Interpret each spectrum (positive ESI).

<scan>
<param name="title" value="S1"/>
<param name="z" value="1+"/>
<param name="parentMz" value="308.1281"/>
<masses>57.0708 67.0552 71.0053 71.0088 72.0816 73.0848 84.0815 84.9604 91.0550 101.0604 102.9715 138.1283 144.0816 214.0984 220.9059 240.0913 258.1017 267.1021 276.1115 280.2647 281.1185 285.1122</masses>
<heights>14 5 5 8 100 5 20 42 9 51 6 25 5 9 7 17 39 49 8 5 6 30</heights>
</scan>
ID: Tentative formulas, best first: C19H18NO3+, score 0.74. Top candidate: [M+H]+ of C19H17NO3. If C19H18NO3+: fragments: 281.1185 C18H17O3+, 267.1021 C17H15O3+, 144.0816 C10H10N+, 101.0604 C5H9O2+, 91.0550 C7H7+, 84.0815 C5H10N+, 72.0816 C4H10N+, 67.0552 C5H7+, 57.0708 C4H9+. RT = 2.6 min

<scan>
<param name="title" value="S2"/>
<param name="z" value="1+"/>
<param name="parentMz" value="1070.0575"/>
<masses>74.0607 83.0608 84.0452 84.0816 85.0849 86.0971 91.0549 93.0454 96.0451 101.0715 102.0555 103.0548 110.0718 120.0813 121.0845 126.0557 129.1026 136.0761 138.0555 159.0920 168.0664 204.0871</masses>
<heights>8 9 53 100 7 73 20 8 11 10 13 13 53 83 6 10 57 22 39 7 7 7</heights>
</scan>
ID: By mass alone: 168.0664 C8H10NO3+, 159.0920 C10H11N2+, 138.0555 C7H8NO2+, 136.0761 C8H10NO+, 129.1026 C6H13N2O+, 126.0557 C6H8NO2+, 120.0813 C8H10N+, 110.0718 C5H8N3+, 103.0548 C8H7+, 102.0555 C4H8NO2+, 101.0715 C4H9N2O+, 96.0451 C5H6NO+, 93.0454 C5H5N2+, 91.0549 C7H7+, 86.0971 C5H12N+, 84.0816 C5H10N+, 84.0452 C4H6NO+, 83.0608 C4H7N2+, 74.0607 C3H8NO+. Commonly read as 136.0761 (tyrosine immonium), 120.0813 (phenylalanine immonium), 110.0718 (histidine immonium), though other structures fit. RT = 2.6 min

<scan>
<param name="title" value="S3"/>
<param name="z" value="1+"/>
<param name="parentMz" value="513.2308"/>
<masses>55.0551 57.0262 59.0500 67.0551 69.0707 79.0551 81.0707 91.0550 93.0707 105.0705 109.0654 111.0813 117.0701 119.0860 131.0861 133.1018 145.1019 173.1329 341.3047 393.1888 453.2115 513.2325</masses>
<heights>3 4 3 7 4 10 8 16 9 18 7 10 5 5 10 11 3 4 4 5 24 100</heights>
<label>"C4H7+" "" "C3H7O+" "C5H7+" "C5H9+" "C6H7+" "C6H9+" "C7H7+" "C7H9+" "C8H9+" "C7H9O+" "C7H11O+" "C9H9+" "C9H11+" "C10H11+" "C10H13+" "C11H13+" "C13H17+" "" "" "C21H34NaO9+ (loss of C2H4O2)" "precursor"</label>
</scan>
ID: Ion formula probably C23H38NaO11+. RT = 2.7 min

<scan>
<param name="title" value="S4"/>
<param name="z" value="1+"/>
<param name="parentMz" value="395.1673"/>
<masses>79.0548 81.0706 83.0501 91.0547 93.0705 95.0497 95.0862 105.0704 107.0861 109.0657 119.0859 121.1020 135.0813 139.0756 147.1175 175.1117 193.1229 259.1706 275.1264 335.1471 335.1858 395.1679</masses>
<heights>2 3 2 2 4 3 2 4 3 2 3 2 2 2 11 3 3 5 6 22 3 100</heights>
<label>"C6H7+" "C6H9+" "C5H7O+" "C7H7+" "C7H9+" "C6H7O+" "C7H11+" "C8H9+" "C8H11+" "C7H9O+" "C9H11+" "C9H13+" "C9H11O+" "C8H11O2+" "C11H15+" "" "C12H17O2+" "C17H23O2+" "C14H20NaO4+" "" "" "precursor"</label>
</scan>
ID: Ion formula probably C18H28NaO8+. RT = 2.7 min

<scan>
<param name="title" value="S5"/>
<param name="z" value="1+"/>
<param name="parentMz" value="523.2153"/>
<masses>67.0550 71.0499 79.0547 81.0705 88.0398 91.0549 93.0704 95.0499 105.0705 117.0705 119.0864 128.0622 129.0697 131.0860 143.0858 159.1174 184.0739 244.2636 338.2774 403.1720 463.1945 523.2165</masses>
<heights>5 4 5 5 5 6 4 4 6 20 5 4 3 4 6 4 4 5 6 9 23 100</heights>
<label>"C5H7+" "C4H7O+" "C6H7+" "C6H9+" "" "C7H7+" "C7H9+" "C6H7O+" "C8H9+" "C9H9+" "C9H11+" "C10H8+•" "C10H9+" "C10H11+" "C11H11+" "C12H15+" "C9H12O4+•" "" "" "" "" "precursor"</label>
</scan>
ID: Ion formula probably C24H36NaO11+. RT = 2.7 min

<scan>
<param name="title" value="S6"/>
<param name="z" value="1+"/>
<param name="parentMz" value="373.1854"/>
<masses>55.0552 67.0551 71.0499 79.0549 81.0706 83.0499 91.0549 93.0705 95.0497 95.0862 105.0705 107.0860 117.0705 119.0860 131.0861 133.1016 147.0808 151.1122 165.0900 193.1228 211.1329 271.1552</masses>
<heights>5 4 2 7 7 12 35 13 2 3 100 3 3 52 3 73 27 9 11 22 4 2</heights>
<label>"C4H7+" "" "" "C6H7+" "C6H9+" "C5H7O+" "C7H7+" "C7H9+" "" "" "C8H9+" "" "" "C9H11+" "" "C10H13+" "C10H11O+" "C10H15O+" "" "C12H17O2+" "" ""</label>
</scan>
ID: Ion formula probably C18H29O8+. RT = 2.8 min

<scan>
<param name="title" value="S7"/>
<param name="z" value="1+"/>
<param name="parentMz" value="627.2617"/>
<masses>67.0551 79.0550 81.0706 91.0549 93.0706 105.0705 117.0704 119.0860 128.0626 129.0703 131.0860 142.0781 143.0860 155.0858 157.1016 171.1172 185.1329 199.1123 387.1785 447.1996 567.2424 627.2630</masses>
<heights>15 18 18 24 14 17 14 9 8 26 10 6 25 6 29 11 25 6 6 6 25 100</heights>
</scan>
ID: Tentative formulas, best first: C25H43N2O16+, score 0.20. Losses from the precursor: C2H4O2 to 567.2424, C6H12O6 to 447.1996. By mass alone: 171.1172 C13H15+, 157.1016 C12H13+, 155.0858 C12H11+, 143.0860 C11H11+, 131.0860 C10H11+, 129.0703 C10H9+, 119.0860 C9H11+, 117.0704 C9H9+, 105.0705 C8H9+, 93.0706 C7H9+, 91.0549 C7H7+, 81.0706 C6H9+, 79.0550 C6H7+, 67.0551 C5H7+. Commonly read as 91.0549 (benzyl or tropylium), though other structures fit. RT = 2.8 min

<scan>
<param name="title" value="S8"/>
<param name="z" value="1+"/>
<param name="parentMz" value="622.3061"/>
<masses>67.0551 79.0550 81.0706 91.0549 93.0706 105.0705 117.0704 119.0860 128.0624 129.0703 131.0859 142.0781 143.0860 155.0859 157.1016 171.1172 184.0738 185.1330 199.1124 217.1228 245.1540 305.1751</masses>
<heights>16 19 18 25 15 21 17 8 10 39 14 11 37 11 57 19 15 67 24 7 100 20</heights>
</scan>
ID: By mass alone: 171.1172 C13H15+, 157.1016 C12H13+, 155.0859 C12H11+, 143.0860 C11H11+, 131.0859 C10H11+, 129.0703 C10H9+, 119.0860 C9H11+, 117.0704 C9H9+, 105.0705 C8H9+, 93.0706 C7H9+, 91.0549 C7H7+, 81.0706 C6H9+, 79.0550 C6H7+, 67.0551 C5H7+. Commonly read as 91.0549 (benzyl or tropylium), though other structures fit. RT = 2.8 min

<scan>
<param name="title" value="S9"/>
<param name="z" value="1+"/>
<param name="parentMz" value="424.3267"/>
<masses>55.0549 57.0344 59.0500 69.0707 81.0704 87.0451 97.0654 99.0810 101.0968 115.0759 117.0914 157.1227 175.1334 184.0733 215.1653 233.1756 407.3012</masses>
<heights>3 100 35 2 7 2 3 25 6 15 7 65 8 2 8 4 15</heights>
<label>"" "C3H5O+" "C3H7O+" "" "C6H9+" "" "" "C6H11O+" "C6H13O+" "C6H11O2+" "C6H13O2+" "C9H17O2+" "C9H19O3+" "" "C12H23O3+" "C12H25O4+" "C21H43O7+ (loss of NH3)"</label>
</scan>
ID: [M+NH4]+ of C21H42O7; best candidate, uncertain: C=CCOCC(C)OCC(C)OCC(C)OCC(C)OCC(C)OCC(C)O. Class: Organooxygen compounds. RT = 2.8 min.
Possible structures for C21H42O7 [M+NH4]+ (probability): C=CCOCC(C)OCC(C)OCC(C)OCC(C)OCC(C)OCC(C)O (60%) | C=CCOC(C)COC(C)COC(C)COC(C)COC(C)COC(C)CO (in silico) (3%) | none of these (37%)

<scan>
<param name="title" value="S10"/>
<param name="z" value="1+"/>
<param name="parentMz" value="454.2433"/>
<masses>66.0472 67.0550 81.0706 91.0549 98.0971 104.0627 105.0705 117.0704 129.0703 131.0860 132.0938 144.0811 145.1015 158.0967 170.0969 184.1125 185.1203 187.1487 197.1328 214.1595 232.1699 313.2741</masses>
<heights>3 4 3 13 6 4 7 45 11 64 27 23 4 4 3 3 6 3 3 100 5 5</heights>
<label>"" "" "" "C7H7+" "" "" "C8H9+" "C9H9+" "C10H9+" "C10H11+" "C10H12+•" "" "C11H13+" "" "" "" "" "" "" "C15H20N+" "" ""</label>
</scan>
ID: Ion formula probably C23H36NO8+. The call may need more than this one scan. RT = 2.8 min

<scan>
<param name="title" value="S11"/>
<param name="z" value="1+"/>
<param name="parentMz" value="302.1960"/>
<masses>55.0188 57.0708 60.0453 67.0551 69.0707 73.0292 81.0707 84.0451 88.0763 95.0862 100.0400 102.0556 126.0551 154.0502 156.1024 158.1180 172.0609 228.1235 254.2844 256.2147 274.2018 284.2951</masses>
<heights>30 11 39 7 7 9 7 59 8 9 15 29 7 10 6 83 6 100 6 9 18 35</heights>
<label>"C3H3O+" "C4H9+" "C2H6NO+" "C5H7+" "C5H9+" "C3H5O2+" "C6H9+" "C4H6NO+" "C4H10NO+" "C7H11+" "C4H6NO2+" "C4H8NO2+" "C6H8NO2+" "C7H8NO3+" "C8H14NO2+" "C8H16NO2+" "C7H10NO4+" "C11H18NO4+ (loss of C4H10O)" "" "" "" ""</label>
</scan>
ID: Ion C15H28NO5+, likely [M+H]+ of C15H27NO5; structure open. RT = 2.8 min

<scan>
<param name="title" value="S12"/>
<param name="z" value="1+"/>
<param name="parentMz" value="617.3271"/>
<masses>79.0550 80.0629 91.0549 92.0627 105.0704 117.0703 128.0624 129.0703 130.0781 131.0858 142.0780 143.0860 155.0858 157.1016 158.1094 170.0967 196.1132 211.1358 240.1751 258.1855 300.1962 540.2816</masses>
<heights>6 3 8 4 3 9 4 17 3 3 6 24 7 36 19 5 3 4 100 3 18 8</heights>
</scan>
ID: By mass alone: 157.1016 C12H13+, 155.0858 C12H11+, 143.0860 C11H11+, 129.0703 C10H9+, 117.0703 C9H9+, 91.0549 C7H7+, 79.0550 C6H7+. RT = 2.9 min

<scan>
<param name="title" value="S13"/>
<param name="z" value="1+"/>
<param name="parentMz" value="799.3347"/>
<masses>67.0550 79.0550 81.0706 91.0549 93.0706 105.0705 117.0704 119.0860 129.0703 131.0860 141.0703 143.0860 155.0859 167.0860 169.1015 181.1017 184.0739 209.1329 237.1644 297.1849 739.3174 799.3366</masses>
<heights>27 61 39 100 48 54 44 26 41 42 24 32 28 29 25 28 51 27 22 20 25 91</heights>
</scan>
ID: Losses from the precursor: C2H4O2 to 739.3174. By mass alone: 155.0859 C12H11+, 143.0860 C11H11+, 141.0703 C11H9+, 131.0860 C10H11+, 129.0703 C10H9+, 119.0860 C9H11+, 117.0704 C9H9+, 105.0705 C8H9+, 93.0706 C7H9+, 91.0549 C7H7+, 81.0706 C6H9+, 79.0550 C6H7+, 67.0550 C5H7+. Commonly read as 91.0549 (benzyl or tropylium), though other structures fit. RT = 2.9 min

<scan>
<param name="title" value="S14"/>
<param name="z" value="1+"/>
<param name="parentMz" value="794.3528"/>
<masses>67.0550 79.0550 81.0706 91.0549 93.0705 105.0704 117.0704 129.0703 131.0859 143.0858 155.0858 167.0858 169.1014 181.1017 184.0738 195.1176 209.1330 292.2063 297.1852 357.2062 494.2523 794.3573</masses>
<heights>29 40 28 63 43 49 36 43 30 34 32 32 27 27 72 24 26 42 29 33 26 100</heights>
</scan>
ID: By mass alone: 155.0858 C12H11+, 143.0858 C11H11+, 131.0859 C10H11+, 129.0703 C10H9+, 117.0704 C9H9+, 105.0704 C8H9+, 93.0705 C7H9+, 91.0549 C7H7+, 81.0706 C6H9+, 79.0550 C6H7+, 67.0550 C5H7+. Commonly read as 91.0549 (benzyl or tropylium), though other structures fit. RT = 2.9 min

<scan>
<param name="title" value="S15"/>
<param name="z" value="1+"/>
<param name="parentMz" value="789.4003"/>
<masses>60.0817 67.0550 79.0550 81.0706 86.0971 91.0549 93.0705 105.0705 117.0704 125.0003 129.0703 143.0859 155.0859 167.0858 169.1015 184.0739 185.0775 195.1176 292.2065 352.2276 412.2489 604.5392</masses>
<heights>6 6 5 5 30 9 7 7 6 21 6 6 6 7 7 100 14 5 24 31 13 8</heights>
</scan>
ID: By mass alone: 169.1015 C13H13+, 155.0859 C12H11+, 143.0859 C11H11+, 129.0703 C10H9+, 117.0704 C9H9+, 105.0705 C8H9+, 93.0705 C7H9+, 91.0549 C7H7+, 86.0971 C5H12N+, 81.0706 C6H9+, 79.0550 C6H7+, 67.0550 C5H7+, 60.0817 C3H10N+. RT = 2.9 min

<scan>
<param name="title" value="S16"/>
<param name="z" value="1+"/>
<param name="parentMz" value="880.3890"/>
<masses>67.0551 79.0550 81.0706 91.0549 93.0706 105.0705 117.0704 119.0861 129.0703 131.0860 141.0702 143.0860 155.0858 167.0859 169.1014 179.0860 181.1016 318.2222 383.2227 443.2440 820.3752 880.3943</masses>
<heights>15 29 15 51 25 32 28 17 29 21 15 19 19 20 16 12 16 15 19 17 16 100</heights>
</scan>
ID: Losses from the precursor: C2H4O2 to 820.3752. By mass alone: 155.0858 C12H11+, 143.0860 C11H11+, 141.0702 C11H9+, 131.0860 C10H11+, 129.0703 C10H9+, 119.0861 C9H11+, 117.0704 C9H9+, 105.0705 C8H9+, 93.0706 C7H9+, 91.0549 C7H7+, 81.0706 C6H9+, 79.0550 C6H7+, 67.0551 C5H7+. Commonly read as 91.0549 (benzyl or tropylium), though other structures fit. RT = 2.9 min

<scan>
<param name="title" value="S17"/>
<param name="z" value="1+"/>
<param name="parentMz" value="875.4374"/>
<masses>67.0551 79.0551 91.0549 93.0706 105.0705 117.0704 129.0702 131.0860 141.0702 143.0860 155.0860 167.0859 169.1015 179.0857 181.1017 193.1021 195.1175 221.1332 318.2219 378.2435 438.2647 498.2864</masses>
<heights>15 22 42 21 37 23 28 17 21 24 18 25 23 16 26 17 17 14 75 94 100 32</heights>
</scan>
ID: By mass alone: 155.0860 C12H11+, 143.0860 C11H11+, 141.0702 C11H9+, 131.0860 C10H11+, 129.0702 C10H9+, 117.0704 C9H9+, 105.0705 C8H9+, 93.0706 C7H9+, 91.0549 C7H7+, 79.0551 C6H7+, 67.0551 C5H7+. Commonly read as 91.0549 (benzyl or tropylium), though other structures fit. RT = 2.9 min

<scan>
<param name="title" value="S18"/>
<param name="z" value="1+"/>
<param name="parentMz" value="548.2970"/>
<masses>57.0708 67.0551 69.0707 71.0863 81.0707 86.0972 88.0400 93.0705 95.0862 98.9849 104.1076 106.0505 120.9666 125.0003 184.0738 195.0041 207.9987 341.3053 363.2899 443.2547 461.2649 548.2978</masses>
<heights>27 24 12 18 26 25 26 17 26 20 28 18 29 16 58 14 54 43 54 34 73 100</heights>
<label>"C4H9+" "C5H7+" "C5H9+" "C5H11+" "C6H9+" "C5H12N+" "C3H6NO2+" "C7H9+" "C7H11+" "" "C5H14NO+" "C3H8NO3+" "" "" "" "C3H9NaO6P+" "C3H8NNaO6P+" "" "C21H40NaO3+" "C21H41NaO6P+" "" "precursor"</label>
</scan>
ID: Composition C24H48NNaO9P+; not identified further. Class: Glycerophospholipids. A better scan would help confirm this. RT = 3.0 min

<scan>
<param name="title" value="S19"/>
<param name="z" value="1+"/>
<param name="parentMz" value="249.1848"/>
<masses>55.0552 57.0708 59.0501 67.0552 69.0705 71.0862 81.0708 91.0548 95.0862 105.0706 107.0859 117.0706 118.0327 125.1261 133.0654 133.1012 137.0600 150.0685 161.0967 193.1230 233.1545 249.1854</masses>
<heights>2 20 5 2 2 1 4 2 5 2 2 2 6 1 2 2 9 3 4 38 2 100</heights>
<label>"C4H7+" "C4H9+ from *C(C)(C)C" "C3H7O+" "C5H7+" "C5H9+" "" "C6H9+" "C7H7+" "C7H11+" "C8H9+" "C8H11+" "C9H9+" "" "" "C9H9O+" "C10H13+" "C8H9O2+" "" "C11H13O+ (loss of C5H12O)" "C12H17O2+ from *c1cc(C(C)=O)cc(C(C)(C)C)c1O" "C15H21O2+ (loss of CH4)" "precursor"</label>
</scan>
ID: Likely 3',5'-Bis(tert-butyl)-4'-hydroxyacetophenone, CC(=O)c1cc(C(C)(C)C)c(O)c(C(C)(C)C)c1 (C16H24O2, [M+H]+). RT = 3.0 min.
Possible structures for C16H24O2 [M+H]+ (probability): 3',5'-Bis(tert-butyl)-4'-hydroxyacetophenone, CC(=O)c1cc(C(C)(C)C)c(O)c(C(C)(C)C)c1 (71%) | 1-(3,5-ditert-butyl-2-hydroxyphenyl)ethanone, CC(=O)c1cc(C(C)(C)C)cc(C(C)(C)C)c1O (3%) | 7-tert-butyl-2,2,8-trimethyl-3,4-dihydrochromen-6-ol, Cc1c2c(cc(O)c1C(C)(C)C)CCC(C)(C)O2 (3%) | none of these (23%)

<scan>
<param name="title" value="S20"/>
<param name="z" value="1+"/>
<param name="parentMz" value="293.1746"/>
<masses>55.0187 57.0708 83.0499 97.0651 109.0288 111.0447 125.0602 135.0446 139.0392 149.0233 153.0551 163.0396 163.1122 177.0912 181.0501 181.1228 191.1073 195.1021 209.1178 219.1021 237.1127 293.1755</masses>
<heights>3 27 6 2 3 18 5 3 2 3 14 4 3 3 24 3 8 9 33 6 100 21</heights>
<label>"" "C4H9+" "C5H7O+" "" "" "C6H7O2+" "C7H9O2+" "" "" "" "C8H9O3+" "C9H7O3+" "" "" "C9H9O4+" "" "C12H15O2+" "C11H15O3+ (loss of C6H10O)" "C12H17O3+ (loss of C5H8O)" "C13H15O3+ (loss of C4H10O)" "C13H17O4+ (loss of C4H8)" "precursor"</label>
</scan>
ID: Ion C17H25O4+, likely [M+H]+ of C17H24O4; structure open. RT = 3.1 min

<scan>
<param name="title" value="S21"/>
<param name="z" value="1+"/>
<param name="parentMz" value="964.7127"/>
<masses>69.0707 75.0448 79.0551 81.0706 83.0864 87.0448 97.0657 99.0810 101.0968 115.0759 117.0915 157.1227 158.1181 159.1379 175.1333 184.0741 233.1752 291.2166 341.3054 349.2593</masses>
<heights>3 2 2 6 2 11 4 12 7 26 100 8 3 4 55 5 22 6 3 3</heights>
<label>"" "" "" "C6H9+" "" "C4H7O2+" "C6H9O+" "C6H11O+" "C6H13O+" "C6H11O2+" "C6H13O2+" "C9H17O2+" "" "" "C9H19O3+" "" "C12H25O4+" "" "" ""</label>
</scan>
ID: Likely CC(O)COC(C)COC(C)COC(C)COC(C)COC(C)COC(C)COC(C)COC(C)COC(C)COC(C)COC(C)COC(C)COC(C)COC(C)COC(C)CO (C48H98O17, [M+NH4]+). Class: Organooxygen compounds. RT = 3.1 min.
Possible structures for C48H98O17 [M+NH4]+ (probability): CC(O)COC(C)COC(C)COC(C)COC(C)COC(C)COC(C)COC(C)COC(C)COC(C)COC(C)COC(C)COC(C)COC(C)COC(C)COC(C)CO (74%) | none of these (26%)

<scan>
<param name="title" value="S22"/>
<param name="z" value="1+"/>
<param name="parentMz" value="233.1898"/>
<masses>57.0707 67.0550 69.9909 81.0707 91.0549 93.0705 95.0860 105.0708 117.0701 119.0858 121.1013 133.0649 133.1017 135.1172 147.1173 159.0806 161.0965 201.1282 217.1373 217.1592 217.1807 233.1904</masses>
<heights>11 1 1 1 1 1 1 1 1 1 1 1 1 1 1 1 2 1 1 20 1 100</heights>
<label>"C4H9+" "" "" "" "" "" "" "C8H9+" "" "" "" "" "C10H13+" "C10H15+ (loss of C6H10O)" "" "" "C11H13O+ (loss of C5H12)" "" "" "C15H21O+ (loss of CH4)" "" "precursor"</label>
</scan>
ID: Ion C16H25O+, likely [M+H]+ of C16H24O; structure open. RT = 3.1 min.
Possible structures for C16H24O [M+H]+ (probability): 1-(3,5-ditert-butylphenyl)ethanone, CC(=O)c1cc(C(C)(C)C)cc(C(C)(C)C)c1 (16%) | 2,6-ditert-butyl-4-ethenylphenol, C=Cc1cc(C(C)(C)C)c(O)c(C(C)(C)C)c1 (12%) | none of these (72%)

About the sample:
Source: Mus musculus
MS platform: Q Exactive Plus
Study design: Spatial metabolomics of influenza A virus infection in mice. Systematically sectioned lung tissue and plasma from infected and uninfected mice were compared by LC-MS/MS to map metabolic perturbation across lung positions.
Sample: latitude and longitude as deposited: 35.19 N, 97.44 W; method: C8 reverse phase, positive polarity, ddMS2, Q Exactive Plus; material: plasma; health: healthy; extract: methanol-water then dichloromethane-methanol; treatment: uninfected control
Project: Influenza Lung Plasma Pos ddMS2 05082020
